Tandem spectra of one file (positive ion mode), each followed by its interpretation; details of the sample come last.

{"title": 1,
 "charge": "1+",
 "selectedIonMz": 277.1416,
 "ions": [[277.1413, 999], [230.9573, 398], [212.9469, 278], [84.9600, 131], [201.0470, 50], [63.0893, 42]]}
Ion formula C14H22NaO4+; adduct and structure open. Another ion of the same compound would help confirm this. Retention time: 248 s.

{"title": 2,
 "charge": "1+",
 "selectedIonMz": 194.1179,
 "ions": [[194.1177, 999, "C11H16NO2+ (precursor)"], [135.0441, 489, "C8H7O2+ (C3H9N lost)"], [58.0657, 165, "C3H8N+"]]}
[M]+ of C11H16NO2; best candidate, uncertain: (4-carboxyphenyl)methyl-trimethylazanium, C[N+](C)(C)Cc1ccc(C(=O)O)cc1. (p = 0.58). Retention time: 102 s.
Ranked candidates for C11H16NO2 [M]+: (4-carboxyphenyl)methyl-trimethylazanium, C[N+](C)(C)Cc1ccc(C(=O)O)cc1 (0.58); (3-carboxyphenyl)methyl-trimethylazanium, C[N+](C)(C)Cc1cccc(C(=O)O)c1 (0.06); something else (0.36)

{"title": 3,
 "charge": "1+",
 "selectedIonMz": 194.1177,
 "ions": [[194.1177, 999, "C11H16NO2+ (precursor)"], [135.0441, 525, "C8H7O2+ (C3H9N lost)"], [58.0656, 156, "C3H8N+"], [107.0493, 23, "C7H7O+ (C4H9NO lost)"]]}
[M]+ of C11H16NO2; best candidate, uncertain: (4-carboxyphenyl)methyl-trimethylazanium, C[N+](C)(C)Cc1ccc(C(=O)O)cc1. (p = 0.58). Retention time: 179 s.
Ranked candidates for C11H16NO2 [M]+: (4-carboxyphenyl)methyl-trimethylazanium, C[N+](C)(C)Cc1ccc(C(=O)O)cc1 (0.58); (3-carboxyphenyl)methyl-trimethylazanium, C[N+](C)(C)Cc1cccc(C(=O)O)c1 (0.06); something else (0.36)

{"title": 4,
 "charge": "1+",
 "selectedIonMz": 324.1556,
 "ions": [[120.0808, 999, "C8H10N+"], [207.1131, 302, "C11H15N2O2+"], [177.0872, 230, "C6H13N2O4+"], [235.1083, 209, "C12H15N2O3+ (C3H7NO2 lost)"], [162.0913, 108, "C10H12NO+"], [60.0450, 93, "C2H6NO+"], [264.0354, 58], [230.9155, 57]]}
[M+H]+ of C15H21N3O5; probably Phe-Ser-Ala, CC(NC(=O)C(CO)NC(=O)C(N)Cc1ccccc1)C(=O)O or a near isomer. (p = 0.72). Retention time: 184 s.
Ranked candidates for C15H21N3O5 [M+H]+: Phe-Ser-Ala, CC(NC(=O)C(CO)NC(=O)C(N)Cc1ccccc1)C(=O)O (0.72); something else (0.28)

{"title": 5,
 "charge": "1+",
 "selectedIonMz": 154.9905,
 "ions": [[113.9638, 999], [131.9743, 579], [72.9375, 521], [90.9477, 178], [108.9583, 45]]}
Likely inorganic or metal-containing ion. (p = 0.80). Retention time: 204 s.

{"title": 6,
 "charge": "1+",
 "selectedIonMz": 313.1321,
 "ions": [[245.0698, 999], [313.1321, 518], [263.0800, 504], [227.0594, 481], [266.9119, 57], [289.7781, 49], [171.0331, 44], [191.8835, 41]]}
Likely metal adduct ion. (p = 0.77). Retention time: 230 s.

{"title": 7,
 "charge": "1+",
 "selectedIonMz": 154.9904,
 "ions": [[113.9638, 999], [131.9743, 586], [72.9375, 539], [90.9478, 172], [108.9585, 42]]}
Likely inorganic or metal-containing ion. (p = 0.80). Retention time: 121 s.

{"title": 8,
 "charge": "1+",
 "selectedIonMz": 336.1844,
 "ions": [[247.1000, 999, "C14H16ClN2+ (*CCCC(C)Nc1ccnc2cc(Cl)ccc12)"], [336.1845, 540, "C18H27ClN3O+ (precursor)"], [158.1541, 220, "C9H20NO+ (*C(C)CCCN(CC)CCO)"], [207.1617, 64], [97.8726, 61]]}
[M+H]+ of C18H26ClN3O, probably Hydroxychloroquine, CCN(CCO)CCCC(C)Nc1ccnc2cc(Cl)ccc12. Class: Quinolines and derivatives. (p = 0.86). Retention time: 91 s.
Ranked candidates for C18H26ClN3O [M+H]+: Hydroxychloroquine, CCN(CCO)CCCC(C)Nc1ccnc2cc(Cl)ccc12 (0.86); something else (0.14)

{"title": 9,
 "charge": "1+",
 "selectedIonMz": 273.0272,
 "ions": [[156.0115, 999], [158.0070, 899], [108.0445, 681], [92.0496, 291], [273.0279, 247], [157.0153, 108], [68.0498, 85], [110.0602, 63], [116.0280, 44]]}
Unknown. Retention time: 142 s.

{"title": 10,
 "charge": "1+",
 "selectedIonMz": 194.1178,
 "ions": [[194.1177, 999, "C11H16NO2+ (precursor)"], [135.0441, 442, "C8H7O2+ (C3H9N lost)"], [58.0657, 136, "C3H8N+"], [111.9683, 30]]}
[M]+ of C11H16NO2; best candidate, uncertain: (4-carboxyphenyl)methyl-trimethylazanium, C[N+](C)(C)Cc1ccc(C(=O)O)cc1. (p = 0.58). Retention time: 255 s.
Ranked candidates for C11H16NO2 [M]+: (4-carboxyphenyl)methyl-trimethylazanium, C[N+](C)(C)Cc1ccc(C(=O)O)cc1 (0.58); (3-carboxyphenyl)methyl-trimethylazanium, C[N+](C)(C)Cc1cccc(C(=O)O)c1 (0.06); something else (0.36)

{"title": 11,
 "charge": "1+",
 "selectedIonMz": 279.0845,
 "ions": [[279.0842, 999, "C12H16NaO6+ (precursor)"], [261.0738, 671, "C12H14NaO5+ (H2O lost)"], [149.0236, 251, "C8H5O3+"], [111.1284, 45], [275.2768, 43], [104.9514, 40]]}
Ion C12H16NaO6+, likely [M+Na]+ of C12H16O6; structure open. (p = 0.71). Retention time: 168 s.

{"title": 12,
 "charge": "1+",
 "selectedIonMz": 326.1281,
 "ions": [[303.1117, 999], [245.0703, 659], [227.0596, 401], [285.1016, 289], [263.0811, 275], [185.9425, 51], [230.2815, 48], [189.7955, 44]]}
Likely metal adduct ion. (p = 0.50). Retention time: 197 s.

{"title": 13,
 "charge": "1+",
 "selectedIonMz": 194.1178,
 "ions": [[194.1178, 999, "C11H16NO2+ (precursor)"], [135.0441, 464, "C8H7O2+ (C3H9N lost)"], [58.0657, 122, "C3H8N+"]]}
[M]+ of C11H16NO2; best candidate, uncertain: (4-carboxyphenyl)methyl-trimethylazanium, C[N+](C)(C)Cc1ccc(C(=O)O)cc1. (p = 0.58). Retention time: 132 s.
Ranked candidates for C11H16NO2 [M]+: (4-carboxyphenyl)methyl-trimethylazanium, C[N+](C)(C)Cc1ccc(C(=O)O)cc1 (0.58); (3-carboxyphenyl)methyl-trimethylazanium, C[N+](C)(C)Cc1cccc(C(=O)O)c1 (0.06); something else (0.36)

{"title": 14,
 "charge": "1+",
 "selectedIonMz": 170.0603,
 "ions": [[170.0603, 999, "C11H8NO+ (precursor)"], [142.0655, 157, "C10H8N+ (CO lost)"], [115.0545, 121, "C9H7+ (C2HNO lost)"], [63.3734, 24], [92.3074, 23]]}
Ion formula C11H8NO+; adduct and structure open. (p = 1.00). Retention time: 50 s.
Ranked candidates: 3-amino-2-naphthoic acid, Nc1cc2ccccc2cc1C(=O)O as [M+H-H2O]+ (0.13); Indoleacrylic acid, O=C(O)C=Cc1c[nH]c2ccccc12 as [M+H-H2O]+ (0.04); pyrrolo[1,2-a]indol-4-one, O=C1c2ccccc2-n2cccc21 as [M+H]+ (0.04); 2H-indeno[1,2-c]pyrrol-4-one, O=C1c2ccccc2-c2c[nH]cc21 as [M+H]+ (0.03); 1H-indeno[1,2-b]pyrrol-4-one, O=C1c2ccccc2-c2[nH]ccc21 as [M+H]+ (0.03); something else (0.73)

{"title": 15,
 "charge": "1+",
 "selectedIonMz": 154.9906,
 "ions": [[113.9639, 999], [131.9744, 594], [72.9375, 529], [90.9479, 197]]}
Likely inorganic or metal-containing ion. (p = 0.80). Retention time: 238 s.

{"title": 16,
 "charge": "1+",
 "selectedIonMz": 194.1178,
 "ions": [[194.1176, 999, "C11H16NO2+ (precursor)"], [135.0440, 508, "C8H7O2+ (C3H9N lost)"], [58.0656, 155, "C3H8N+"], [107.0493, 28, "C7H7O+ (C4H9NO lost)"]]}
[M]+ of C11H16NO2; best candidate, uncertain: (4-carboxyphenyl)methyl-trimethylazanium, C[N+](C)(C)Cc1ccc(C(=O)O)cc1. (p = 0.58). Retention time: 71 s.
Ranked candidates for C11H16NO2 [M]+: (4-carboxyphenyl)methyl-trimethylazanium, C[N+](C)(C)Cc1ccc(C(=O)O)cc1 (0.58); (3-carboxyphenyl)methyl-trimethylazanium, C[N+](C)(C)Cc1cccc(C(=O)O)c1 (0.06); something else (0.36)

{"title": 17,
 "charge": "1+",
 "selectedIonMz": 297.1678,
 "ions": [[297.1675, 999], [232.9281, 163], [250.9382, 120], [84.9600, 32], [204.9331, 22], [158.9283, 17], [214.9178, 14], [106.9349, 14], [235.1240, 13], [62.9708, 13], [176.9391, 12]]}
Likely inorganic or metal-containing ion. (p = 0.80). Retention time: 228 s.

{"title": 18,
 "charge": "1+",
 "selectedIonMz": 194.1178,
 "ions": [[194.1177, 999, "C11H16NO2+ (precursor)"], [135.0441, 447, "C8H7O2+ (C3H9N lost)"], [58.0656, 118, "C3H8N+"], [107.0492, 27, "C7H7O+ (C4H9NO lost)"], [111.9682, 23]]}
[M]+ of C11H16NO2; best candidate, uncertain: (4-carboxyphenyl)methyl-trimethylazanium, C[N+](C)(C)Cc1ccc(C(=O)O)cc1. (p = 0.58). Retention time: 224 s.
Ranked candidates for C11H16NO2 [M]+: (4-carboxyphenyl)methyl-trimethylazanium, C[N+](C)(C)Cc1ccc(C(=O)O)cc1 (0.58); (3-carboxyphenyl)methyl-trimethylazanium, C[N+](C)(C)Cc1cccc(C(=O)O)c1 (0.06); something else (0.36)

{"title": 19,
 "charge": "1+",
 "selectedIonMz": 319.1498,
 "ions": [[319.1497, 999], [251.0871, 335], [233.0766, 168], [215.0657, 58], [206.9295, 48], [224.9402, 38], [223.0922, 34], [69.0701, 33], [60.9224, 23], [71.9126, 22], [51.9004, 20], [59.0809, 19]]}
Neutral losses: C5H8 to 251.0871. Retention time: 229 s.

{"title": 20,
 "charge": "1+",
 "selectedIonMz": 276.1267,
 "ions": [[276.1264, 999, "C15H19ClN3+ (precursor)"], [98.0965, 909, "C6H12N+"], [179.0369, 213, "C9H8ClN2+ (C6H11N lost)"], [69.0704, 58, "C5H9+"], [247.1001, 50, "C14H16ClN2+ (CH3N lost)"], [190.0104, 41], [128.1548, 38]]}
Ion C15H19ClN3+, likely [M+H]+ of C15H18ClN3; structure open. (p = 0.84). Retention time: 133 s.
Ranked candidates for C15H18ClN3 [M+H]+: N-(azepan-4-yl)-7-chloroquinolin-4-amine, Clc1ccc2c(NC3CCCNCC3)ccnc2c1 (0.14); 7-chloro-N-(4-methylpiperidin-4-yl)quinolin-4-amine, CC1(Nc2ccnc3cc(Cl)ccc23)CCNCC1 (0.04); something else (0.82)

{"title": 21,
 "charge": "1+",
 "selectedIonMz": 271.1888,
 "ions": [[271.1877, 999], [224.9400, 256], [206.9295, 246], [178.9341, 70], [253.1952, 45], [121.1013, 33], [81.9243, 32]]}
Likely inorganic or metal-containing ion. (p = 0.80). Retention time: 241 s.

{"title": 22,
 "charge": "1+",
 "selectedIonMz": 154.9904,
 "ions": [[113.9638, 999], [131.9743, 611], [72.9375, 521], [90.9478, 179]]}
Likely inorganic or metal-containing ion. (p = 0.80). Retention time: 145 s.

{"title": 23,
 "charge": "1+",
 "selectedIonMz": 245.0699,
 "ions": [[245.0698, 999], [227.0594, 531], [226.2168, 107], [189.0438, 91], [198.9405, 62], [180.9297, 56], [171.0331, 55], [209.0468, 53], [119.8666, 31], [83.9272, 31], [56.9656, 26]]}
Likely metal adduct ion. (p = 0.92). Retention time: 230 s.

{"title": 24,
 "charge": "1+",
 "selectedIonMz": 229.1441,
 "ions": [[69.0703, 999, "C5H9+"], [143.0705, 976, "C7H11O3+ (C5H10O lost)"], [229.1435, 927, "C12H21O4+ (precursor)"], [161.0812, 278, "C7H13O4+ (C5H8 lost)"], [125.0598, 212, "C7H9O2+"], [97.0650, 150, "C6H9O+"], [125.0963, 83, "C8H13O+"], [97.1014, 81, "C7H13+"], [79.0544, 69, "C6H7+"], [147.1165, 59, "C11H15+ (CH6O4 lost)"], [115.0754, 55, "C6H11O2+"], [73.0650, 53, "C4H9O+"], [189.1118, 48, "C9H17O4+ (C3H4 lost)"]]}
Ion C12H21O4+, likely [M+H]+ of C12H20O4; structure open. (p = 0.87). Retention time: 195 s.
Ranked candidates for C12H20O4 [M+H]+: 1,7-dioxacyclotetradecane-8,14-dione, O=C1CCCCCC(=O)OCCCCCO1 (0.22); CC1(C)COC(=O)CCCCCC(=O)OC1 (in silico) (0.05); something else (0.73)

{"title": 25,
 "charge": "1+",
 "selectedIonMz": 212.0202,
 "ions": [[212.0200, 999, "C9H10NOS2+ (precursor)"], [194.0095, 749, "C9H8NS2+ (H2O lost)"], [167.9938, 659, "C7H6NS2+ (C2H4O lost)"], [165.9776, 51, "C7H4NS2+ (C2H6O lost)"], [193.9051, 30]]}
[M+H]+ of C9H9NOS2, probably 2-(1,3-benzothiazol-2-ylsulfanyl)ethanol, OCCSc1nc2ccccc2s1. Class: Benzothiazoles. (p = 0.79). Retention time: 217 s.
Ranked candidates for C9H9NOS2 [M+H]+: 2-(1,3-benzothiazol-2-ylsulfanyl)ethanol, OCCSc1nc2ccccc2s1 (0.79); something else (0.21)

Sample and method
Organism: Homo sapiens
Mass spectrometer: Q Exactive
Material: blood serum
Treatment: Rox diet
Clinical group: rheumatoid arthritis
Time: 14 days after diet start
Dataset: Pilot Data - Human Rheumatoid arthritis
